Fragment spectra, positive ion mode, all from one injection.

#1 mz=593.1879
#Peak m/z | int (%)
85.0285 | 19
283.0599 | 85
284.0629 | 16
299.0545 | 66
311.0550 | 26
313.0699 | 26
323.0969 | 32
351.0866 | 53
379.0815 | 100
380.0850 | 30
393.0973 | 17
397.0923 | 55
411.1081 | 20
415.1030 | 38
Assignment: Ion C28H33O14+, likely [M+H]+ of C28H32O14; structure open. RT 3.2 min.
Peaks:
  85.0285 C4H5O2+
  283.0599 C16H11O5+
  299.0545 C16H11O6+
  311.0550 C17H11O6+
  313.0699 C17H13O6+
  323.0969 C12H19O10+
  351.0866 C20H15O6+
  397.0923 C21H17O8+
  411.1081 C22H19O8+
  415.1030 C21H19O9+

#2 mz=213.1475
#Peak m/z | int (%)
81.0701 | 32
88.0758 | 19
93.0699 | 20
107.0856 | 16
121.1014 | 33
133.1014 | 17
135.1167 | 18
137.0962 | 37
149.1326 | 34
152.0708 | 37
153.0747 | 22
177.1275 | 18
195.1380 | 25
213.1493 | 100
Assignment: Ion C12H21O3+, likely [M+H]+ of C12H20O3; structure open. A better scan would help confirm this. RT 3.4 min.
Peaks:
  81.0701 C6H9+
  93.0699 C7H9+
  107.0856 C8H11+
  121.1014 C9H13+ (C3H8O3 lost)
  133.1014 C10H13+ (C2H8O3 lost)
  135.1167 C10H15+ (C2H6O3 lost)
  137.0962 C9H13O+ (C3H8O2 lost)
  149.1326 C11H17+ (CH2O2 + H2O lost)
  177.1275 C12H17O+ (2 H2O lost)
  195.1380 C12H19O2+ (H2O lost)
  213.1493 precursor

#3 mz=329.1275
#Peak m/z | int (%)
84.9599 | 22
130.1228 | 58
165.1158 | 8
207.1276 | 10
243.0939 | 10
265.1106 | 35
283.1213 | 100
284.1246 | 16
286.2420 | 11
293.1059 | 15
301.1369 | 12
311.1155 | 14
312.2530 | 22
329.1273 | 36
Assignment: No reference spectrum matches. Ranked ion formulas (unconfirmed): C13H21N4O4S+ (score 0.09, explains 68%). Mass differences fit H2O to 311.1155, 2 H2O to 293.1059, CH2O2 to 283.1213, CH2O2 + H2O to 265.1106. RT 3.4 min.

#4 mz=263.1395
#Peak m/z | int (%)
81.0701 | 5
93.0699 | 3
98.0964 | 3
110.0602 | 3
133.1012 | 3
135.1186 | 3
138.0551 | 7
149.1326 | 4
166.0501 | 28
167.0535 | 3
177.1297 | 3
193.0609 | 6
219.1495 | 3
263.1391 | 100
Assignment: Best ion formula, uncertain: C14H19N2O3+. A better scan would help confirm this. RT 3.4 min.
Peaks:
  81.0701 C6H9+
  93.0699 C7H9+
  98.0964 C6H12N+
  110.0602 C6H8NO+
  133.1012 C10H13+
  138.0551 C7H8NO2+
  149.1326 C11H17+
  166.0501 C8H8NO3+ (C6H11N lost)
  193.0609 C9H9N2O3+ (C5H10 lost)
  219.1495 C13H19N2O+ (CO2 lost)
  263.1391 precursor
Possible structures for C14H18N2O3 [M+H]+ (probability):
  Methohexital, C=CCC1(C(C)C#CCC)C(=O)NC(=O)N(C)C1=O: 35%
  not listed: 65%

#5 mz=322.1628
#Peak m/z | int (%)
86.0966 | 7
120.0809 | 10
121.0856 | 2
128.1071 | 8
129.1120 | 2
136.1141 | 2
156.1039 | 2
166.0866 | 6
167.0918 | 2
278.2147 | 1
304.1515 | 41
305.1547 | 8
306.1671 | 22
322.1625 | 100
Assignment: Best ion formula, uncertain: C15H25NNaO5+. RT 3.2 min.
Peaks:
  86.0966 C5H12N+
  120.0809 C8H10N+
  128.1071 C7H14NO+
  166.0866 C9H12NO2+
  304.1515 C15H23NNaO4+ (H2O lost)
  322.1625 precursor

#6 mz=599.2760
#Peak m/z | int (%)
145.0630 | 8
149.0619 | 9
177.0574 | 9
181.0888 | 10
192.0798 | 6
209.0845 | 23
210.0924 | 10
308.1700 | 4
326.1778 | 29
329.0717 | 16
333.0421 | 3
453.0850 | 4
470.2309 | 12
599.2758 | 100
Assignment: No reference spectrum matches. Formula: undetermined. Mass differences fit C5H7NO3 to 470.2309. RT 3.2 min.

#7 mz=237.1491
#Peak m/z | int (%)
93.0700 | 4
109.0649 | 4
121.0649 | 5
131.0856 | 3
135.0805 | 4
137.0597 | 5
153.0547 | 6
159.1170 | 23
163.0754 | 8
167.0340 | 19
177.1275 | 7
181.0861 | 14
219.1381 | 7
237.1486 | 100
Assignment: Ion C14H21O3+, likely [M+H]+ of C14H20O3; structure open. RT 3.3 min.
Peaks:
  93.0700 C7H9+
  109.0649 C7H9O+
  121.0649 C8H9O+
  131.0856 C10H11+
  135.0805 C9H11O+
  137.0597 C8H9O2+
  153.0547 C8H9O3+ (C6H12 lost)
  159.1170 C12H15+ (C2H6O3 lost)
  163.0754 C10H11O2+ (C4H10O lost)
  177.1275 C12H17O+ (C2H4O2 lost)
  181.0861 C10H13O3+ (C4H8 lost)
  219.1381 C14H19O2+ (H2O lost)
  237.1486 precursor

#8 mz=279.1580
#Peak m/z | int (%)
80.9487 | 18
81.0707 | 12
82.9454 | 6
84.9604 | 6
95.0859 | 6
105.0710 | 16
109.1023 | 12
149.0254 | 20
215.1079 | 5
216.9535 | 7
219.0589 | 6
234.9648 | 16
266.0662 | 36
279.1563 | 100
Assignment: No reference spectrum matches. Formula: undetermined. Small ions: 95.0859 C7H11+, 81.0707 C6H9+. RT 3.3 min.

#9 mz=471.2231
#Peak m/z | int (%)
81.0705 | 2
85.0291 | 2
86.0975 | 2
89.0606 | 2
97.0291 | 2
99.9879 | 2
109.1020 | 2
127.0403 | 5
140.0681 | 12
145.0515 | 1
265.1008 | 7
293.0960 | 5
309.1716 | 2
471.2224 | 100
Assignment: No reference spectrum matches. Formula: undetermined. Mass differences fit C6H10O5 to 309.1716. Small ions: 109.1020 C8H13+, 97.0291 C5H5O2+, 89.0606 C4H9O2+, 85.0291 C4H5O2+, 81.0705 C6H9+. RT 3.2 min.

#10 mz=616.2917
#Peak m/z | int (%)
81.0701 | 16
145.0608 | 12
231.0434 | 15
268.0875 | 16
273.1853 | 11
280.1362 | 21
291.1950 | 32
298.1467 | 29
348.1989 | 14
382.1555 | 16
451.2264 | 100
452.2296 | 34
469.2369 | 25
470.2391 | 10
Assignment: Best ion formula, uncertain: C28H46N3O10S+. Another ion of the same compound would help confirm this. RT 3.4 min.
Peaks:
  81.0701 C6H9+
  145.0608 C5H9N2O3+
  268.0875 C18H10N3+
  273.1853 C18H25O2+
  280.1362 C15H22NO2S+
  291.1950 C18H27O3+
  298.1467 C15H24NO3S+
  348.1989 C20H30NO2S+
  469.2369 C23H37N2O6S+

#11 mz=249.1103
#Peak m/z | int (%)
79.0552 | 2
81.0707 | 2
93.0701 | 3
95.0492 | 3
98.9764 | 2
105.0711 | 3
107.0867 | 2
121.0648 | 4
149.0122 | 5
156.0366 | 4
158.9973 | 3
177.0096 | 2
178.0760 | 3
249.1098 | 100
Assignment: Ion C12H18NaO4+, likely [M+Na]+ of C12H18O4; structure open. RT 3.3 min.

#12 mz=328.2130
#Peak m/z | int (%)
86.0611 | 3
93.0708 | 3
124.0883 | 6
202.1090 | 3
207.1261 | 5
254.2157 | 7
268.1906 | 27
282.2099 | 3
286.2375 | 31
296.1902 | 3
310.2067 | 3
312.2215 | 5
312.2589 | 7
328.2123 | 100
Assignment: Best ion formula, uncertain: C17H30NO5+. A better scan would help confirm this. RT 3.2 min.

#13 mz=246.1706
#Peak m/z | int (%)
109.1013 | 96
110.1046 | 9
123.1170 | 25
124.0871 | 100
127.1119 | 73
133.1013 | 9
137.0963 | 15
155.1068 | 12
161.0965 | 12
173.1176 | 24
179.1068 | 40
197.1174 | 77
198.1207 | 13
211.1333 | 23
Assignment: Ion C12H24NO4+, likely [M+NH4]+ of C12H20O4; structure open. RT 3.3 min.
Peaks:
  109.1013 C8H13+
  123.1170 C9H15+
  127.1119 C8H15O+
  133.1013 C10H13+
  137.0963 C9H13O+
  155.1068 C9H15O2+ (C3H9NO2 lost)
  161.0965 C11H13O+ (CH11NO3 lost)
  173.1176 C9H17O3+ (C3H7NO lost)
  179.1068 C11H15O2+ (CH9NO2 lost)
  197.1174 C11H17O3+ (CH7NO lost)
  211.1333 C12H19O3+ (H2O + NH3 lost)

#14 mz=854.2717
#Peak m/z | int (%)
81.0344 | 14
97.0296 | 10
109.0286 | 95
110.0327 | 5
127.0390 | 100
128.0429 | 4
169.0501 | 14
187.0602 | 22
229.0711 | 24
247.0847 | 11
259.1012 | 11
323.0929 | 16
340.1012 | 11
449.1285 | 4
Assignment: Best ion formula, uncertain: C38H48NO21+. RT 3.3 min.
Peaks:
  81.0344 C5H5O+
  109.0286 C6H5O2+
  127.0390 C6H7O3+
  169.0501 C8H9O4+
  187.0602 C8H11O5+
  229.0711 C10H13O6+
  247.0847 C13H13NO4+•
  259.1012 C8H19O9+
  323.0929 C19H15O5+
  340.1012 C15H18NO8+
  449.1285 C18H25O13+

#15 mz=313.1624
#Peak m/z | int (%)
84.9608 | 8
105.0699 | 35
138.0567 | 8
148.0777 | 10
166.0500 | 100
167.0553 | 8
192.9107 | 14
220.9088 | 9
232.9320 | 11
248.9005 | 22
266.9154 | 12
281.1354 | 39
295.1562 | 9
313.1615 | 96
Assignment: Best ion formula, uncertain: C14H26NaO6+. A better scan would help confirm this. RT 3.3 min.

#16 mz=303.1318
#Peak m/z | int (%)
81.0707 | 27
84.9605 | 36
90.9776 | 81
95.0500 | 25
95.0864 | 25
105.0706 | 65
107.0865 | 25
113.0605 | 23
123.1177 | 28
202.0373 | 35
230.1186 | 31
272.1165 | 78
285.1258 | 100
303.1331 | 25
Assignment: The ion is C14H20N2NaO4+. Another ion of the same compound would help confirm this. RT 3.4 min.

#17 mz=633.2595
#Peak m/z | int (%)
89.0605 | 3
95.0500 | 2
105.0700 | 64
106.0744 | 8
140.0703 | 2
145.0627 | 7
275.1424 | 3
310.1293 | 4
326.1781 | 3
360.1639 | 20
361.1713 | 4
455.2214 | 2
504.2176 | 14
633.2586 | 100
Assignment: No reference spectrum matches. Ranked ion formulas (unconfirmed): C26H41N4O14+ (score 0.08, explains 91%). Mass differences fit C5H7NO3 to 504.2176. Small ions: 105.0700 C8H9+. RT 3.2 min.

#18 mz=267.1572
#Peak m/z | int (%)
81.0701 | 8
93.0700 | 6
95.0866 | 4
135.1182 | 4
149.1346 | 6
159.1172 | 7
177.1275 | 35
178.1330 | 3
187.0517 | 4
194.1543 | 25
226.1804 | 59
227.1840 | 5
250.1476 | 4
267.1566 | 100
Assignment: Best ion formula, uncertain: C13H24NaO4+. RT 3.4 min.

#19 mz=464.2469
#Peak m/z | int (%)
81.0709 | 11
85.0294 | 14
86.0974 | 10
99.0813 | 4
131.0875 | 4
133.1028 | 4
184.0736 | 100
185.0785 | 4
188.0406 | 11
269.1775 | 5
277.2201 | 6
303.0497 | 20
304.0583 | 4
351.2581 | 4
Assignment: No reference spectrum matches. Formula: undetermined. Small ions: 86.0974 C5H12N+, 85.0294 C4H5O2+, 81.0709 C6H9+. RT 3.2 min.

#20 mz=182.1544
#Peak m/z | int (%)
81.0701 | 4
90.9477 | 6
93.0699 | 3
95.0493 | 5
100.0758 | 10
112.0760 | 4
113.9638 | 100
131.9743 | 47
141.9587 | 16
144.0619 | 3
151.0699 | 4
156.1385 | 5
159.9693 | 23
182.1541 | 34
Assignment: Best ion formula, uncertain: C11H20NO+. Another ion of the same compound would help confirm this. Much of the strong signal is not assigned to this ion. RT 3.4 min.

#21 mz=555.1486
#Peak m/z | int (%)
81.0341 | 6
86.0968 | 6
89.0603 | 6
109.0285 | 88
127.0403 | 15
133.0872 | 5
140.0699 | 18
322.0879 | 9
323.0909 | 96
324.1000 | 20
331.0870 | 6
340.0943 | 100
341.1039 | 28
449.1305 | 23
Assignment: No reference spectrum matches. Formula: undetermined. Small ions: 89.0603 C4H9O2+, 86.0968 C5H12N+, 81.0341 C5H5O+. RT 3.3 min.

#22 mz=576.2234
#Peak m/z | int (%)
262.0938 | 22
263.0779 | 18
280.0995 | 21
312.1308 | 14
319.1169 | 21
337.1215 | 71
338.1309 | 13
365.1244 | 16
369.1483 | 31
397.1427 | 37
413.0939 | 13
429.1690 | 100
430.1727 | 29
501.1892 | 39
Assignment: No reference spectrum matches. Formula: undetermined. Mass differences fit C2H5NO2 to 501.1892. RT 3.3 min.

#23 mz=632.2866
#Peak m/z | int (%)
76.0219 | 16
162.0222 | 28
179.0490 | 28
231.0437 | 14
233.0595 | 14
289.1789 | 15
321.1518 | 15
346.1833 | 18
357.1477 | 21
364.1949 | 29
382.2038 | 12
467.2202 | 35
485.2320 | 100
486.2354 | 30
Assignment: Ion C28H46N3O11S+, likely [M+H]+ of C28H45N3O11S; structure open. Likely class: Carboxylic acids and derivatives. A better scan would help confirm this. RT 3.3 min.
Peaks:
  76.0219 C2H6NS+
  162.0222 C5H8NO3S+
  289.1789 C18H25O3+
  321.1518 C18H25O3S+
  357.1477 C16H25N2O5S+
  382.2038 C20H32NO4S+
  485.2320 C23H37N2O7S+

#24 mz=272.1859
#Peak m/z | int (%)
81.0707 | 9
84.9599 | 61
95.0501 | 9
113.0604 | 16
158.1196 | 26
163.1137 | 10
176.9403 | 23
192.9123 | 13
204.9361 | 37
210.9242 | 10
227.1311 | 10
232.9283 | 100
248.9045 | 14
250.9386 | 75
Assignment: Best ion formula, uncertain: C14H26NO4+. Much of the strong signal is not assigned to this ion. RT 3.4 min.

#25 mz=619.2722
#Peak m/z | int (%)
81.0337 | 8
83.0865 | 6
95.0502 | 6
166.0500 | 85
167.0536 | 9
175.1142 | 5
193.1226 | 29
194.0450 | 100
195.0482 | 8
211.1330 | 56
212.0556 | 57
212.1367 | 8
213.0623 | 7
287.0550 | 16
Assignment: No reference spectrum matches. Formula: undetermined. Small ions: 95.0502 C6H7O+, 83.0865 C6H11+. RT 3.2 min.

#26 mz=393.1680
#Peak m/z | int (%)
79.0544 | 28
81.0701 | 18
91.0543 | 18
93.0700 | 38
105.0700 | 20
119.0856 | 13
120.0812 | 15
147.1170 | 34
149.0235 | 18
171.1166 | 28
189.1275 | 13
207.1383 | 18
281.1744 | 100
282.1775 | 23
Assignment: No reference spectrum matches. Formula: undetermined. Small ions: 171.1166 C13H15+, 147.1170 C11H15+, 120.0812 C8H10N+, 119.0856 C9H11+, 105.0700 C8H9+, 93.0700 C7H9+, 91.0543 C7H7+, 81.0701 C6H9+, 79.0544 C6H7+. Possible markers: 120.0812 (phenylalanine immonium), 91.0543 (benzyl or tropylium). RT 3.4 min.

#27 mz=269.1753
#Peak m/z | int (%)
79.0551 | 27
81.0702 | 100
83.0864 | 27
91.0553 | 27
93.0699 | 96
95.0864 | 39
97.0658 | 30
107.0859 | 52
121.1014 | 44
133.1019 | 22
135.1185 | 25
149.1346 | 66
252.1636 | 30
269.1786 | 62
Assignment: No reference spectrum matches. Formula: undetermined. Small ions: 133.1019 C10H13+, 121.1014 C9H13+, 107.0859 C8H11+, 97.0658 C6H9O+, 95.0864 C7H11+, 93.0699 C7H9+, 83.0864 C6H11+, 81.0702 C6H9+, 79.0551 C6H7+. RT 3.2 min.

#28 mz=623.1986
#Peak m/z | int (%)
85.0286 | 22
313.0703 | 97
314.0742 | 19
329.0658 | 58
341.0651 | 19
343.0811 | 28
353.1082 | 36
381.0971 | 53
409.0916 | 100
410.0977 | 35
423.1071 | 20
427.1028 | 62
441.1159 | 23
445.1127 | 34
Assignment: Ion C29H35O15+, likely [M+H]+ of C29H34O15; structure open. Likely class: Flavonoids. RT 3.3 min.
Peaks:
  85.0286 C4H5O2+
  313.0703 C17H13O6+
  329.0658 C17H13O7+
  341.0651 C18H13O7+
  343.0811 C18H15O7+
  353.1082 C13H21O11+
  381.0971 C21H17O7+
  427.1028 C22H19O9+
  441.1159 C23H21O9+
  445.1127 C22H21O10+

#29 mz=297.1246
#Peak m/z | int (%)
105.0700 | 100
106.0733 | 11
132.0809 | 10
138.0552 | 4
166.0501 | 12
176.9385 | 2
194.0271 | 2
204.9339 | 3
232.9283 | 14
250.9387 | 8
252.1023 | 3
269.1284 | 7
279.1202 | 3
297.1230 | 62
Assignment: Best ion formula, uncertain: C17H17N2O3+. RT 3.4 min.
Peaks:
  105.0700 C8H9+
  132.0809 C9H10N+
  166.0501 C8H8NO3+
  269.1284 C16H17N2O2+ (CO lost)
  297.1230 precursor
Possible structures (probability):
  CCc1cc(=O)oc2nc(CCc3ccccc3)[nH]c(=O)c12 as [M+H]+: 5%
  COc1cc2c(cc1O)N=CC1CC3C=CC=CC3N1C2=O as [M+H]+: 4%
  O=C(O)C1=CC(=CC=NCCc2ccccc2)CC(C(=O)O)N1 as [M+H-H2O]+: 4%
  not listed: 87%

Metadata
Sample origin: Zea mays with Bacillus subtilis
Mass spectrometer: Q-Exactive
Preparation in this study: Plant tissue dissected and extracted with methanol; untargeted LC-MS/MS on a Q-Exactive.
Treatment: Bacillus subtilis inoculation
Extract: methanol
Material: corn plant tissue
Study: Corn-Bacillus Interaction V
